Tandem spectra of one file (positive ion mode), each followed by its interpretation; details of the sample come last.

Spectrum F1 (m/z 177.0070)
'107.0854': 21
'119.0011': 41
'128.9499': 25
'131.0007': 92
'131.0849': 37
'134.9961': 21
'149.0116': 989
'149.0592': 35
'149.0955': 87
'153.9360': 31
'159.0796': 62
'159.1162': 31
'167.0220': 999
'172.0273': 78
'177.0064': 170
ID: Likely metal adduct ion. (p = 0.89). Retention time: 103 s.

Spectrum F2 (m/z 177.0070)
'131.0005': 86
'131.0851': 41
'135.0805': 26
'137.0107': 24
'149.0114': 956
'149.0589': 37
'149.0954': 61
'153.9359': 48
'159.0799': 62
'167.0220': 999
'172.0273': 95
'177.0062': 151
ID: Likely metal adduct ion. (p = 0.89). Retention time: 138 s.

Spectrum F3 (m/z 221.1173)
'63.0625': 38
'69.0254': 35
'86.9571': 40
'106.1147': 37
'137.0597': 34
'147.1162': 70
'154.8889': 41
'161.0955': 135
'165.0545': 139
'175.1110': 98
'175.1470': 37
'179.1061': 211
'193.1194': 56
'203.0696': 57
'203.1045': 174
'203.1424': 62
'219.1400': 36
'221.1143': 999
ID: Precursor loses H2O to 203.1045, C2H2O to 179.1061, C4H8 to 165.0545, C2H4O2 to 161.0955. Low-mass fragments fit 147.1162 C11H15+, 137.0597 C8H9O2+. No confident formula. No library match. Retention time: 260 s.

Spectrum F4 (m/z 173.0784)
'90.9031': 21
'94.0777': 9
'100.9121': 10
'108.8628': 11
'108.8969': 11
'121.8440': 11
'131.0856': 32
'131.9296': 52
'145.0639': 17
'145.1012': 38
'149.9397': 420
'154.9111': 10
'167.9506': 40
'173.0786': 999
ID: Ion formula probably C6H14NaO4+. Retention time: 266 s.

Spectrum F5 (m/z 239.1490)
'50.9221': 50
'68.9122': 46
'89.0592': 999 C4H9O2+ loss of C6H14O4
'107.0700': 94 C4H11O3+ loss of C6H12O3
'108.8554': 50
'123.9590': 47
'126.0723': 50
'133.0852': 812 C6H13O3+ loss of C4H10O3
'151.0968': 85 C6H15O4+ loss of C4H8O2
'161.0949': 54
'163.8710': 48
'177.1119': 93 C8H17O4+ loss of C2H6O2
'179.1065': 59
'195.1222': 92 C8H19O5+ loss of C2H4O
'202.9268': 50
'221.1179': 123
'236.0995': 52
'239.1458': 345 precursor
ID: Tentatively pentaethylene glycol, OCCOCCOCCOCCOCCO or a related isomer (C10H22O6, [M+H]+). This scan alone may not settle the call. (p = 0.54). Retention time: 335 s.
Ranked candidates for C10H22O6 [M+H]+: pentaethylene glycol, OCCOCCOCCOCCOCCO (0.46); not listed (0.54)

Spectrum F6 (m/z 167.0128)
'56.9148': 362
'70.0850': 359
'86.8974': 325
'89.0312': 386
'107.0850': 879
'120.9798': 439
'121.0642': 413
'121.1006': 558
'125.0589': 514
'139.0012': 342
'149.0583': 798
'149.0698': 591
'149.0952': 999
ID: Likely inorganic or metal-containing ion. This scan alone may not settle the call. (p = 0.74). Retention time: 382 s.

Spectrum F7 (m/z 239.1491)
'89.0592': 999 C4H9O2+ loss of C6H14O4
'105.8756': 52
'107.0698': 59 C4H11O3+ loss of C6H12O3
'109.0645': 49 C7H9O+ loss of C3H14O5
'120.0238': 51
'133.0854': 694 C6H13O3+ loss of C4H10O3
'134.1538': 52
'144.0383': 60
'151.0957': 57 C6H15O4+ loss of C4H8O2
'152.1214': 54
'179.0679': 54
'179.1059': 77
'195.1221': 90 C8H19O5+ loss of C2H4O
'203.1067': 67
'221.1166': 110
'224.1967': 49
'230.7745': 48
'239.1454': 335 precursor
ID: Ion formula probably C10H23O6+. Possibly formed in the source. (p = 0.77). Retention time: 397 s.

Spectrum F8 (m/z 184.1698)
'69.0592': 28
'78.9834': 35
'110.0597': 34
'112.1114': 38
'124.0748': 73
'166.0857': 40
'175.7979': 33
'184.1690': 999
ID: Ion formula probably C11H22NO+. Retention time: 420 s.

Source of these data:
Acquired on: LTQ Orbitrap Elite
Sample: run type: blank
Title: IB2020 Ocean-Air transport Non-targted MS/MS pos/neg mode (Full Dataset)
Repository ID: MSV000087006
